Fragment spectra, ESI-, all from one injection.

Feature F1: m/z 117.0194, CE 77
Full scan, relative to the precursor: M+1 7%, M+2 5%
strong (>30%): 73.0296 [C3H5O2-] 117.0195 [precursor]
medium (5-30%): 99.0093 [C4H3O3-]
What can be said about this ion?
[M-H]- of C4H6O4; a weak lead is Succinic acid, O=C(O)CCC(=O)O or something close to it. RT 467 s.
Possible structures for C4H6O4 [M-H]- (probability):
- Succinic acid, O=C(O)CCC(=O)O (0.47)
- none of these (0.53)

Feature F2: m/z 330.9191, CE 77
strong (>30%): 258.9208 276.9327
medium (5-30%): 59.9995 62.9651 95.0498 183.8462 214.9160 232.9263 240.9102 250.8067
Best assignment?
Likely inorganic or metal-containing ion. RT 467 s.

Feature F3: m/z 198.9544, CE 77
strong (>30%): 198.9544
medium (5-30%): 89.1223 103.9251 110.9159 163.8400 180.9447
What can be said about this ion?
Likely inorganic or metal-containing ion. RT 468 s.

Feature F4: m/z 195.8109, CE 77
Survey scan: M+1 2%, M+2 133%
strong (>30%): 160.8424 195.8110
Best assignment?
Likely inorganic or metal-containing ion. RT 469 s.

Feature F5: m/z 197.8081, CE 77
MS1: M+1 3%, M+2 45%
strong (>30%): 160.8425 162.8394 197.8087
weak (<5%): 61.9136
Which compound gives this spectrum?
Likely inorganic or metal-containing ion. RT 470 s.

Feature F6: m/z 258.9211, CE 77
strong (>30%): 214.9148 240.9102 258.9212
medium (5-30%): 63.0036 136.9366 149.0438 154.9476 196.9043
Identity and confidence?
Likely inorganic or metal-containing ion. RT 470 s.

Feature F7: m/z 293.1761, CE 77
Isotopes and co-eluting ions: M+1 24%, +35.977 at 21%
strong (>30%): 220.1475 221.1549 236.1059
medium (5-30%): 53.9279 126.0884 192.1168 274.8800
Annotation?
Formula candidates: C17H25O4- (64% of fragment height). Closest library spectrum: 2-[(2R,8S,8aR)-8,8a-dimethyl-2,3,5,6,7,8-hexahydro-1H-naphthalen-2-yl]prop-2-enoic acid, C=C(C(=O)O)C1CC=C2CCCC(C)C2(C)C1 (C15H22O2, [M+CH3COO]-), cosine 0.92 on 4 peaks; too weak to name it. RT 470 s.

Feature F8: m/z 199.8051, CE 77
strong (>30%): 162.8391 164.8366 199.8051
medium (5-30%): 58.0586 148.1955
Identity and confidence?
Likely inorganic or metal-containing ion. RT 470 s.

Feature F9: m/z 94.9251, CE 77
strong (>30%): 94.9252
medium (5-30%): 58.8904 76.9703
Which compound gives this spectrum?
Likely inorganic or metal-containing ion. A better scan would help confirm this. RT 471 s.

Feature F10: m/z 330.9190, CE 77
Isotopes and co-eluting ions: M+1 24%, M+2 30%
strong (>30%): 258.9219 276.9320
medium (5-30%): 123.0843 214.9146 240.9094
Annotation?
Likely inorganic or metal-containing ion. RT 471 s.

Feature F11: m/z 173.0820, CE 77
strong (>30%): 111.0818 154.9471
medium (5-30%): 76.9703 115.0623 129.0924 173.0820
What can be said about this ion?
C8H13O4-; most likely C8H14O4 as [M-H]-. No structure assigned. The spectrum may be mixed. RT 471 s.

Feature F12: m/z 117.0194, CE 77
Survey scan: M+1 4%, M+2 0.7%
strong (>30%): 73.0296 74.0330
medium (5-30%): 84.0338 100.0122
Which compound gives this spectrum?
C4H5O4-; most likely C4H6O4 as [M-H]-. No structure assigned. Some main peaks are unassigned, so the spectrum may be mixed. RT 472 s.

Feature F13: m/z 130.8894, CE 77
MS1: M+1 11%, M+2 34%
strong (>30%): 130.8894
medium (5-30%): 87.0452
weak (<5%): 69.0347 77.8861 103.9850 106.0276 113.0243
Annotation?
Unknown. RT 472 s.

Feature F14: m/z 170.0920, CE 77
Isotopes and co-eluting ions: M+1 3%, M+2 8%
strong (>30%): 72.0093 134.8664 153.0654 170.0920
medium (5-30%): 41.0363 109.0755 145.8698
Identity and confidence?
Precursor loses NH3 to 153.0654. RT 472 s.

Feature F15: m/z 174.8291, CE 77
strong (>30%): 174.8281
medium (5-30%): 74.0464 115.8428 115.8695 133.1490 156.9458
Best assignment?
Likely inorganic or metal-containing ion. RT 473 s.

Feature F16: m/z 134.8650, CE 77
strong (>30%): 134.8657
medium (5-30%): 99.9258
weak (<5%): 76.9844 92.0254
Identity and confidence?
Likely inorganic or metal-containing ion. A better scan would help confirm this. The spectrum may be mixed. RT 473 s.

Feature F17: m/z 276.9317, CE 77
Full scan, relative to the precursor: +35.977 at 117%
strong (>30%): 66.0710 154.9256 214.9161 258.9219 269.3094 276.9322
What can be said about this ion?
Likely inorganic or metal-containing ion. RT 473 s.

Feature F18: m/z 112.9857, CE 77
strong (>30%): 68.9958 [CF3-]
medium (5-30%): 41.9986 112.9860 [precursor]
What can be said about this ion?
Tentatively Trifluoroacetic acid, O=C(O)C(F)(F)F (C2HF3O2, [M-H]-). RT 474 s.
Possible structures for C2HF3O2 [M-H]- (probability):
- Trifluoroacetic acid, O=C(O)C(F)(F)F (0.64)
- none of these (0.36)

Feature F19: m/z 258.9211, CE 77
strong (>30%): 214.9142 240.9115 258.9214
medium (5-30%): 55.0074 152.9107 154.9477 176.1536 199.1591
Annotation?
Likely inorganic or metal-containing ion. RT 474 s.

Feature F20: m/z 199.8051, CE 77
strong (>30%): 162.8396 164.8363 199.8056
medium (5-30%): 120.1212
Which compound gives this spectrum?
Likely inorganic or metal-containing ion. A better scan would help confirm this. RT 474 s.

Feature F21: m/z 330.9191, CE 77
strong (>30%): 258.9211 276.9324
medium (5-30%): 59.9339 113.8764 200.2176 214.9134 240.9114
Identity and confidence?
Likely inorganic or metal-containing ion. RT 475 s.

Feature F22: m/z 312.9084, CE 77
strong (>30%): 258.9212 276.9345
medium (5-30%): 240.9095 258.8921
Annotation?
Probably not a sample metabolite as such: silver adduct ion, AgC8H4N3O2S-. RT 475 s.

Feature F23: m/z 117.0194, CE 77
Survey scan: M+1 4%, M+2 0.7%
strong (>30%): 73.0296 [C3H5O2-] 117.0195 [precursor]
medium (5-30%): 99.0089 [C4H3O3-]
Best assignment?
Tentatively Succinic acid, O=C(O)CCC(=O)O (C4H6O4, [M-H]-). RT 475 s.
Possible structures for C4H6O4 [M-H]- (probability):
- Succinic acid, O=C(O)CCC(=O)O (0.50)
- none of these (0.50)

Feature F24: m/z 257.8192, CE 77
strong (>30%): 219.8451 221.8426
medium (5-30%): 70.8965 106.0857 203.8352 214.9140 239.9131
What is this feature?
Likely inorganic or metal-containing ion. RT 475 s.

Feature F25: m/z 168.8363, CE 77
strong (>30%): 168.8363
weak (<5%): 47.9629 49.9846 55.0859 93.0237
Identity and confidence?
Likely inorganic or metal-containing ion. A better scan would help confirm this. RT 476 s.

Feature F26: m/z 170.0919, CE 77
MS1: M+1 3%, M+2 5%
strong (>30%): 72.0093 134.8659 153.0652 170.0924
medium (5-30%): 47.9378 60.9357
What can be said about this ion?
Precursor loses NH3 to 153.0652. RT 476 s.

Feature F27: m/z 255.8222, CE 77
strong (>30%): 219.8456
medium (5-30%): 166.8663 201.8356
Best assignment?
Likely inorganic or metal-containing ion. RT 476 s.

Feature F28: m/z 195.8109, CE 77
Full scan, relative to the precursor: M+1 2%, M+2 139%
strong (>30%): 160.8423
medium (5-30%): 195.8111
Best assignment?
Likely inorganic or metal-containing ion. A better scan would help confirm this. RT 477 s.

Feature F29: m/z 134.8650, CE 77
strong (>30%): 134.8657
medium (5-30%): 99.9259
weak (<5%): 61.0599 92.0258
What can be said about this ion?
Likely inorganic or metal-containing ion. A better scan would help confirm this. The spectrum may be mixed. RT 477 s.

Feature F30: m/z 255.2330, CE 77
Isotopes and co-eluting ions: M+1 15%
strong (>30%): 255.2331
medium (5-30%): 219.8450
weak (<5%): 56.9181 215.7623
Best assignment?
Composition C16H31O2-; not identified further. RT 477 s.

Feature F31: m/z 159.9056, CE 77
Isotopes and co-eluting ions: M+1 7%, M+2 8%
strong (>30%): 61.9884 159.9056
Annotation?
Likely inorganic or metal-containing ion. A better scan would help confirm this. RT 477 s.

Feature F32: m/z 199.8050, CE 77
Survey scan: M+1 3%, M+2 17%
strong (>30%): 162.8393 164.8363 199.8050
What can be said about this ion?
Likely inorganic or metal-containing ion. RT 478 s.

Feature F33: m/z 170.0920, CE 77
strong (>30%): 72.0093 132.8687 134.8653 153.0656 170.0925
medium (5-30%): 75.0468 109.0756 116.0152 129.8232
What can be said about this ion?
Precursor loses NH3 to 153.0656. RT 480 s.

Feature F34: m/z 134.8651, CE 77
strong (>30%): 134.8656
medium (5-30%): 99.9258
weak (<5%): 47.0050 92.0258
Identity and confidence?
Likely inorganic or metal-containing ion. A better scan would help confirm this. The spectrum may be mixed. RT 480 s.

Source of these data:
Species: Escherichia coli
Acquired on: Thermo Orbitrap Exploris 240
Preparation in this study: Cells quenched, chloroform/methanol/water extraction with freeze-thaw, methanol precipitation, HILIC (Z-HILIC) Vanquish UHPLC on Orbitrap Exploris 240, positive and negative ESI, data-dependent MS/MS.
Treatment: untreated growth control
Time: 4 h
Strain: clinical isolate
Material: bacterial cell pellet
Study: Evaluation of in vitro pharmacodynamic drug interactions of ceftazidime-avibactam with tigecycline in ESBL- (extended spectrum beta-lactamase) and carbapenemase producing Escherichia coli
